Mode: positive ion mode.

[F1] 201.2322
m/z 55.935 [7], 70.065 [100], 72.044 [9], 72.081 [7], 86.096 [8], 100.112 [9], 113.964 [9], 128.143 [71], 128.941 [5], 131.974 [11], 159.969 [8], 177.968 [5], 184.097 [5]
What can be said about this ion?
Ion C12H29N2+, likely [M+H]+ of C12H28N2; structure open. Estimated probability 0.86. RT 62 s.

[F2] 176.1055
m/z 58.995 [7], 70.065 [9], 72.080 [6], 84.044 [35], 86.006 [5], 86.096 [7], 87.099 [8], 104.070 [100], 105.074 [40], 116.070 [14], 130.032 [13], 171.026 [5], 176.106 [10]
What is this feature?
By mass alone: 86.096 C5H12N+, 84.044 C4H6NO+, 70.065 C4H8N+. No formula scored well. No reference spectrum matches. RT 62 s.

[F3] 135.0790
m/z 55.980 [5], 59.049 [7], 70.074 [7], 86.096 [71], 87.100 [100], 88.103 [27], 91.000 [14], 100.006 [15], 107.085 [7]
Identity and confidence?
By mass alone: 107.085 C8H11+, 86.096 C5H12N+, 59.049 C3H7O+. No formula scored well. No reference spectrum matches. RT 62 s.

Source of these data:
Organism or sample type: Mus musculus
MS platform: Q Exactive
Material: ileum
Extract: 70% methanol
Genotype: wild type
Dataset: BAAT knockout mouse metabolome
